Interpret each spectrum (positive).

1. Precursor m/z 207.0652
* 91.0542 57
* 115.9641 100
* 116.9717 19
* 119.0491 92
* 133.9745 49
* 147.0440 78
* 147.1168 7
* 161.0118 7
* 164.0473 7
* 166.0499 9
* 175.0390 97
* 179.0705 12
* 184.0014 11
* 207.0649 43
Ion formula C11H11O4+; adduct and structure open. It comes off at 9.8 min.
Peaks: 91.0542 C7H7+ | 119.0491 C8H7O+ loss of C3H4O3 | 147.0440 C9H7O2+ loss of C2H4O2 | 175.0390 C10H7O3+ loss of CH4O | 179.0705 C10H11O3+ loss of CO | 207.0649 C11H11O4+ precursor

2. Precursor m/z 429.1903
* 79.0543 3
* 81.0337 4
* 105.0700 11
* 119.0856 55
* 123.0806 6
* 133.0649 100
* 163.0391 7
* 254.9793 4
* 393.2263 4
Tentative composition C24H29O7+. It comes off at 10.7 min.
Peaks: 105.0700 C8H9+ | 119.0856 C9H11+ | 123.0806 C8H11O+ | 133.0649 C9H9O+ | 163.0391 C9H7O3+

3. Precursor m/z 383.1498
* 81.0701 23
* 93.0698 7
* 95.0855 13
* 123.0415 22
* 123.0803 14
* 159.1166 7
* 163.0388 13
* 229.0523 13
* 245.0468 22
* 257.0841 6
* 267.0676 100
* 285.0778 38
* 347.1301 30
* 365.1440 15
Small ions: 159.1166 C12H15+, 123.0803 C8H11O+, 95.0855 C7H11+, 93.0698 C7H9+, 81.0701 C6H9+. It comes off at 9.7 min.

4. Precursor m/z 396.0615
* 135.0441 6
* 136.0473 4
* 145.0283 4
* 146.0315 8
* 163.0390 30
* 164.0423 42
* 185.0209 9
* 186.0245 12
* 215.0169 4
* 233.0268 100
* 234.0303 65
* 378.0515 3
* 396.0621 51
Tentative composition C15H16NaO11+. What was isolated is the M+1 isotope of that ion. It comes off at 12.1 min.

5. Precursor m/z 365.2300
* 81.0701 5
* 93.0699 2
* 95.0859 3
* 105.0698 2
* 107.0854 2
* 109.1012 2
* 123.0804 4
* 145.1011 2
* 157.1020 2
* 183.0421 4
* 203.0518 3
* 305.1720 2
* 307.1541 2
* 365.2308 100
C19H34NaO5+; most likely C19H34O5 as [M+Na]+. No structure assigned. Another ion of the same compound would help confirm this. It comes off at 10.5 min.
Peaks: 81.0701 C6H9+ | 93.0699 C7H9+ | 95.0859 C7H11+ | 105.0698 C8H9+ | 107.0854 C8H11+ | 109.1012 C8H13+ | 123.0804 C8H11O+ | 145.1011 C11H13+ | 157.1020 C12H13+ | 305.1720 C16H26NaO4+ loss of C3H8O | 365.2308 C19H34NaO5+ precursor

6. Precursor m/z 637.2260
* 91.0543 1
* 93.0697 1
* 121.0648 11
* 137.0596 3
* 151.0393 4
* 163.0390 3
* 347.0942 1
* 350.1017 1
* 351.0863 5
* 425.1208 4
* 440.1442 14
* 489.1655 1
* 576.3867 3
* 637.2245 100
Small ions: 121.0648 C8H9O+, 93.0697 C7H9+, 91.0543 C7H7+. It comes off at 9.5 min.

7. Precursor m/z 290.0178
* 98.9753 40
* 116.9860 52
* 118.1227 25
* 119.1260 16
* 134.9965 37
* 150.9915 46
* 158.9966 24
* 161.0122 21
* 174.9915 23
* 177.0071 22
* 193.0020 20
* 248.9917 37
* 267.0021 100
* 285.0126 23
Likely metal adduct ion. It comes off at 10.8 min.

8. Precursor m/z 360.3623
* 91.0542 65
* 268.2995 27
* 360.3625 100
Cetalkonium, CCCCCCCCCCCCCCCC[N+](C)(C)Cc1ccccc1 or a close isomer (C25H46N, [M]+). Class: Benzene and substituted derivatives. It comes off at 11.4 min.
Possible structures for C25H46N [M]+ (probability): Cetalkonium, CCCCCCCCCCCCCCCC[N+](C)(C)Cc1ccccc1, p=0.97 | not listed, p=0.03
Peaks: 91.0542 C7H7+ | 268.2995 C18H38N+ loss of C7H8 | 360.3625 C25H46N+ precursor

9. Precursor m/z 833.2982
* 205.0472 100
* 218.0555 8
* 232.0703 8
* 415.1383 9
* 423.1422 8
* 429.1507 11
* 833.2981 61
C42H50NaO16+; most likely C42H50O16 as [M+Na]+. No structure assigned. It comes off at 9.4 min.
Possible structures for C42H50O16 [M+Na]+ (probability): COc1cc(C(O)C(CO)Oc2c(OC)cc(C(O)C(CO)Oc3c(OC)cc(C4Oc5c(OC)cc(C=CCO)cc5C4CO)cc3OC)cc2OC)ccc1O, p=0.50 | COc1cc(C(O)C(CO)Oc2c(OC)cc(C3OCC4C(c5cc(OC)c(OC(CO)C(O)c6ccc(O)c(OC)c6)c(OC)c5)OCC34)cc2OC)ccc1O, p=0.05 | Phyllostadimer A, COc1cc(C(O)C2COC(c3cc(OC)c(O)c(OC)c3)C(C3COC(C(O)c4ccc(O)c(OC)c4)COC3c3cc(OC)c(O)c(OC)c3)CO2)ccc1O, p=0.04 | COc1cc(C(O)C(CO)Oc2c(OC)cc(C3OCC4C(c5cc(OC)c(OC(CO)C(O)c6cccc(O)c6OC)c(OC)c5)OCC34)cc2OC)ccc1O, p=0.04 | not listed, p=0.37
Peaks: 205.0472 C9H10NaO4+ | 415.1383 C22H23O8+ | 429.1507 C21H26NaO8+ | 833.2981 C42H50NaO16+ precursor

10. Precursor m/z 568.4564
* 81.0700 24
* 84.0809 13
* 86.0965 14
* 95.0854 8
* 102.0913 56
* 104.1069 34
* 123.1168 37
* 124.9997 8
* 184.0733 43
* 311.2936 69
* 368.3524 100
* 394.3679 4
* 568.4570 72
Ranked ion formulas (unconfirmed): C33H62NO6+ 0.89. Assuming C33H62NO6+: main product ions: 368.3524 C23H46NO2+, 311.2936 C20H39O2+, 123.1168 C9H15+, 95.0854 C7H11+, 81.0700 C6H9+. It comes off at 12.0 min.

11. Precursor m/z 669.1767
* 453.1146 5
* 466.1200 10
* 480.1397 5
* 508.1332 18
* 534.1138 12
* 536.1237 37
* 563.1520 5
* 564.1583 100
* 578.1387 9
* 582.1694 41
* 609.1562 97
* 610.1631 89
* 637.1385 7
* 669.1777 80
Ranked ion formulas (unconfirmed): C28H33N2O17+ 0.19. Neutral losses: C2H4O2 to 609.1562. It comes off at 11.9 min.

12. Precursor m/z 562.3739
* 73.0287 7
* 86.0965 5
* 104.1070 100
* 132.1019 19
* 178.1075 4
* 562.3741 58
Tentative composition C32H52NO7+. It comes off at 10.8 min.
Peaks: 73.0287 C3H5O2+ | 86.0965 C5H12N+ | 104.1070 C5H14NO+ | 132.1019 C6H14NO2+ | 178.1075 C7H16NO4+ | 562.3741 C32H52NO7+ precursor

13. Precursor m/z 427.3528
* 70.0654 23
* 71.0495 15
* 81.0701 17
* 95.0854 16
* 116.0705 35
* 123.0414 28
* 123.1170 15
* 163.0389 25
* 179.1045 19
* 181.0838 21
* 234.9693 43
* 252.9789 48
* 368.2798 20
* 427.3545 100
Neutral losses: C3H9N to 368.2798. Small ions: 123.1170 C9H15+, 116.0705 C5H10NO2+, 95.0854 C7H11+, 81.0701 C6H9+, 71.0495 C4H7O+, 70.0654 C4H8N+. It comes off at 9.8 min.

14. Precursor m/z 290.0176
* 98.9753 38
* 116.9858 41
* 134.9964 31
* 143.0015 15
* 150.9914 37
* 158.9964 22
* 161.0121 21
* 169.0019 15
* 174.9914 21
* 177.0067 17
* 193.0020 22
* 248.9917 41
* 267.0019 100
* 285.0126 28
Likely metal adduct ion. It comes off at 11.4 min.

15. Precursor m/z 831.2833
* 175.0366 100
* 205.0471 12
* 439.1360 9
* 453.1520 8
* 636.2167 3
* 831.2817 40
C42H48NaO16+; most likely C42H48O16 as [M+Na]+. No structure assigned. It comes off at 9.7 min.
Possible structures for C42H48O16 [M+Na]+ (probability): COc1cc(C(=O)C(CO)Oc2c(OC)cc(C3OCC4C(c5cc(OC)c(OC(CO)C(O)c6ccc(O)c(OC)c6)c(OC)c5)OCC34)cc2OC)ccc1O (in silico), p=0.07 | COc1cc(C(=O)C(CO)Oc2ccc(C(O)C(CO)Oc3c(OC)cc(C4OCC5C(c6cc(OC)c(O)c(OC)c6)OCC45)cc3OC)cc2OC)ccc1O (in silico), p=0.03 | COc1cc(C(=O)C(CO)Oc2c(OC)cc(C3OCC4C(c5cc(OC)c(OC(CO)C(O)c6cccc(O)c6OC)c(OC)c5)OCC34)cc2OC)ccc1O (in silico), p=0.03 | not listed, p=0.87
Peaks: 175.0366 C8H8NaO3+ | 205.0471 C9H10NaO4+ | 439.1360 C22H24NaO8+ | 453.1520 C23H26NaO8+ | 831.2817 C42H48NaO16+ precursor

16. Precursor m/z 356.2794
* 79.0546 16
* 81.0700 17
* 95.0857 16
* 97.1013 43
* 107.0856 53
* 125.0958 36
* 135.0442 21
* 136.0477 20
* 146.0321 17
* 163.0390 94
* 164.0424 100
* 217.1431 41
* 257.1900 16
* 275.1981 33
Tentative composition C20H38NO4+. It comes off at 12.1 min.
Peaks: 79.0546 C6H7+ | 81.0700 C6H9+ | 95.0857 C7H11+ | 97.1013 C7H13+ | 107.0856 C8H11+ | 125.0958 C8H13O+ | 135.0442 C8H7O2+ | 217.1431 C11H21O4+ | 257.1900 C18H25O+ loss of C2H13NO3

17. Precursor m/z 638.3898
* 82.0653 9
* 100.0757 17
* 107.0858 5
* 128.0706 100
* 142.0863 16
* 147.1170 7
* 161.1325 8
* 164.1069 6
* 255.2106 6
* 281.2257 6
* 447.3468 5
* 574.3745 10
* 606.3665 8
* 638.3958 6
Ranked ion formulas (unconfirmed): C34H56NO10+ 0.71. Assuming C34H56NO10+: fragments: 574.3745 C33H52NO7+, 447.3468 C28H47O4+, 281.2257 C21H29+, 255.2106 C19H27+, 164.1069 C10H14NO+, 161.1325 C12H17+, 147.1170 C11H15+, 107.0858 C8H11+. It comes off at 9.6 min.

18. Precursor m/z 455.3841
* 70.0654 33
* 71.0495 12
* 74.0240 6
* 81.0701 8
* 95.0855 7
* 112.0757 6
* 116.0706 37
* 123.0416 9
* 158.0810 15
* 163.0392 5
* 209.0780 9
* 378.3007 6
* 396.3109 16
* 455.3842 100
Tentative composition C26H51N2O4+. Class: Carboxylic acids and derivatives. It comes off at 10.2 min.
Peaks: 70.0654 C4H8N+ | 71.0495 C4H7O+ | 74.0240 C2H4NO2+ | 81.0701 C6H9+ | 95.0855 C7H11+ | 112.0757 C6H10NO+ | 116.0706 C5H10NO2+ | 158.0810 C7H12NO3+ | 163.0392 C9H7O3+ | 378.3007 C23H40NO3+ loss of C3H11NO | 396.3109 C23H42NO4+ loss of C3H9N | 455.3842 C26H51N2O4+ precursor

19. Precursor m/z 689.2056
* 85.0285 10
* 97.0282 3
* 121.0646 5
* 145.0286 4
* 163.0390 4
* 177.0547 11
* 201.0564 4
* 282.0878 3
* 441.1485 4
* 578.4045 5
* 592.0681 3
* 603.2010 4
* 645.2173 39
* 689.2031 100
Tentative composition C31H38NaO16+. It comes off at 9.4 min.
Peaks: 85.0285 C4H5O2+ | 97.0282 C5H5O2+ | 121.0646 C8H9O+ | 145.0286 C9H5O2+ | 163.0390 C9H7O3+ | 177.0547 C10H9O3+ | 645.2173 C30H38NaO14+ loss of CO2 | 689.2031 C31H38NaO16+ precursor

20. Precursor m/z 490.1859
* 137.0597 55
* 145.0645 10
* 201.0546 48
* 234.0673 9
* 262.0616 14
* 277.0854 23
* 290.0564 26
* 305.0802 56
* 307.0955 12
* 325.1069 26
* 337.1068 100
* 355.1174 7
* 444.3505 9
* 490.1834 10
Tentative composition C28H28NO7+. Class: 2-arylbenzofuran flavonoids. It comes off at 9.2 min.
Peaks: 137.0597 C8H9O2+ | 145.0645 C10H9O+ | 201.0546 C12H9O3+ | 262.0616 C17H10O3+• | 277.0854 C18H13O3+ | 290.0564 C18H10O4+• | 305.0802 C19H13O4+ | 307.0955 C19H15O4+ | 325.1069 C19H17O5+ | 337.1068 C20H17O5+ | 355.1174 C20H19O6+ | 490.1834 C28H28NO7+ precursor

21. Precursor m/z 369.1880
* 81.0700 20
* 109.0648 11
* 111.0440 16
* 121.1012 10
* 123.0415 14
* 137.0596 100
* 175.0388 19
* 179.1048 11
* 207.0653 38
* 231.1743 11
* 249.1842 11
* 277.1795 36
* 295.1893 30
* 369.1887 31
C17H30NaO7+; most likely C17H30O7 as [M+Na]+. No structure assigned. A better scan would help confirm this. It comes off at 10.1 min.
Peaks: 81.0700 C6H9+ | 109.0648 C7H9O+ | 111.0440 C6H7O2+ | 121.1012 C9H13+ | 123.0415 C5H8NaO2+ | 137.0596 C8H9O2+ | 175.0388 C10H7O3+ | 179.1048 C9H16NaO2+ | 231.1743 C16H23O+ | 249.1842 C16H25O2+ | 277.1795 C17H25O3+ loss of H5NaO4 | 295.1893 C17H27O4+ loss of H3NaO3 | 369.1887 C17H30NaO7+ precursor

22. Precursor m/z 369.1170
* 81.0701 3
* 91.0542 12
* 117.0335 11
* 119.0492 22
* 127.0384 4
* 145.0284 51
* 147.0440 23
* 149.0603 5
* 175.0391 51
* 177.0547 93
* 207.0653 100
Likely 4-Feruloylquinic acid, COc1cc(C=CC(=O)OC2C(O)CC(O)(C(=O)O)CC2O)ccc1O or a close isomer (C17H20O9, [M+H]+). It comes off at 9.2 min.
Possible structures for C17H20O9 [M+H]+ (probability): 4-Feruloylquinic acid, COc1cc(C=CC(=O)OC2C(O)CC(O)(C(=O)O)CC2O)ccc1O, p=0.17 | 3-O-Feruloylquinic acid, COc1cc(C=CC(=O)OC2CC(O)(C(=O)O)CC(O)C2O)ccc1O, p=0.13 | Methyl chlorogenate, COC(=O)C1(O)CC(O)C(O)C(OC(=O)C=Cc2ccc(O)c(O)c2)C1, p=0.09 | COc1cc(C=CC(=O)OC2CC(O)(OC=O)CC(O)C2O)ccc1O, p=0.04 | not listed, p=0.57
Peaks: 91.0542 C7H7+ | 117.0335 C8H5O+ | 119.0492 C8H7O+ | 127.0384 C6H7O3+ | 145.0284 C9H5O2+ | 147.0440 C9H7O2+ | 149.0603 C9H9O2+ | 175.0391 C10H7O3+ | 177.0547 C10H9O3+ | 207.0653 C11H11O4+

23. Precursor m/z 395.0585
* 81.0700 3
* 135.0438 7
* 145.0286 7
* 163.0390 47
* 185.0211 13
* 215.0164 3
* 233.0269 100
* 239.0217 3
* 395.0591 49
Tentatively 2-O-caffeoylglucaric acid, O=C(C=Cc1ccc(O)c(O)c1)OC(C(=O)O)C(O)C(O)C(O)C(=O)O (C15H16O11, [M+Na]+). Class: Organooxygen compounds. It comes off at 10.4 min.
Possible structures for C15H16O11 [M+Na]+ (probability): 2-O-caffeoylglucaric acid, O=C(C=Cc1ccc(O)c(O)c1)OC(C(=O)O)C(O)C(O)C(O)C(=O)O, p=0.60 | O=C(C=Cc1ccc(O)c(O)c1)OC(=O)C(O)C(O)C(O)C(O)C(=O)O, p=0.04 | not listed, p=0.36
Peaks: 135.0438 C8H7O2+ | 145.0286 C9H5O2+ | 163.0390 C9H7O3+ | 185.0211 C9H6NaO3+ | 233.0269 C6H10NaO8+ | 395.0591 C15H16NaO11+ precursor

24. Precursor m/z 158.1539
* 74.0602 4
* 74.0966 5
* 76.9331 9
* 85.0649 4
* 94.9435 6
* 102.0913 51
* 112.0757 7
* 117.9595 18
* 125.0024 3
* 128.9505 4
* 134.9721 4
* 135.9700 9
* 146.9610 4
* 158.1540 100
C9H20NO+; most likely C9H19NO as [M+H]+. No structure assigned. It comes off at 10.0 min.
Peaks: 74.0602 C3H8NO+ loss of C6H12 | 74.0966 C4H12N+ loss of C5H8O | 85.0649 C5H9O+ loss of C4H11N | 102.0913 C5H12NO+ loss of C4H8 | 158.1540 C9H20NO+ precursor

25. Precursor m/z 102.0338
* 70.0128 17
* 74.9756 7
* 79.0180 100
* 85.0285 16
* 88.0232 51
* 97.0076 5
Unassigned. It comes off at 9.2 min.

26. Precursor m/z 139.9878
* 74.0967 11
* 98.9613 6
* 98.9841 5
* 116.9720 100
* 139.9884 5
Likely inorganic or metal-containing ion. It comes off at 9.5 min.

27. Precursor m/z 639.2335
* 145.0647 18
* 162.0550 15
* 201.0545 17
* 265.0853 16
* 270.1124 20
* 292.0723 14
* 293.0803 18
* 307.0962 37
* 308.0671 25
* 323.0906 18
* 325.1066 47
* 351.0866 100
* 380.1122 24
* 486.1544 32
C36H35N2O9+; most likely C36H34N2O9 as [M+H]+. No structure assigned. It comes off at 9.1 min.
Possible structures for C36H34N2O9 [M+H]+ (probability): COc1cc(C2Oc3c(OC)cc(C=CC(=O)NC=Cc4ccc(O)cc4)cc3C2C(=O)NCC(O)c2ccc(O)cc2)ccc1O (in silico), p=0.15 | not listed, p=0.85
Peaks: 145.0647 C10H9O+ | 162.0550 C9H8NO2+ | 201.0545 C12H9O3+ | 265.0853 C17H13O3+ | 270.1124 C16H16NO3+ | 292.0723 C18H12O4+• | 293.0803 C18H13O4+ | 307.0962 C19H15O4+ | 308.0671 C18H12O5+• | 323.0906 C19H15O5+ | 325.1066 C19H17O5+ | 351.0866 C20H15O6+ | 380.1122 C21H18NO6+ | 486.1544 C28H24NO7+

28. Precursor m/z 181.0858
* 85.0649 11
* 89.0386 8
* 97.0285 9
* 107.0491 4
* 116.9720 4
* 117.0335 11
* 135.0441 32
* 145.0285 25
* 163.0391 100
Ion formula C10H13O3+; adduct and structure open. Much of the strong signal is not assigned to this ion. It comes off at 11.0 min.

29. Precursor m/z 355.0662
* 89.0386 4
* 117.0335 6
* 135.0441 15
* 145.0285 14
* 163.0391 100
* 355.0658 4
C15H15O10+; most likely C15H14O10 as [M+H]+. No structure assigned. It comes off at 11.3 min.
Possible structures (probability): O=C(C=Cc1ccc(O)c(O)c1)OC1C(O)C(=O)OC1C(O)C(=O)O as [M+H]+, p=0.08 | 2-O-caffeoylglucaric acid, O=C(C=Cc1ccc(O)c(O)c1)OC(C(=O)O)C(O)C(O)C(O)C(=O)O as [M+H-H2O]+, p=0.06 | 2-caffeoylisocitric acid, O=C(O)CC(C(=O)O)C(OC(=O)C=Cc1ccc(O)c(O)c1)C(=O)O as [M+H]+, p=0.05 | O=C(O)CC(CC(=O)O)(OC(=O)C=Cc1ccc(O)c(O)c1)C(=O)O as [M+H]+, p=0.04 | not listed, p=0.77
Peaks: 89.0386 C7H5+ | 117.0335 C8H5O+ | 135.0441 C8H7O2+ | 145.0285 C9H5O2+ | 163.0391 C9H7O3+ | 355.0658 C15H15O10+ precursor

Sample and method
Source: Solanum lycopersicum
Acquired on: Q Exactive
Preparation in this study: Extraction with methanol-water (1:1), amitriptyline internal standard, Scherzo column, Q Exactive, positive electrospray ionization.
Time: 3 days post planting
Material: Seedling
Extract: methanol-water (1:1)
Method: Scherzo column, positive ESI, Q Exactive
Project: Tomato Endophyte Positive Mode
Keywords: Tomato, Endophyte
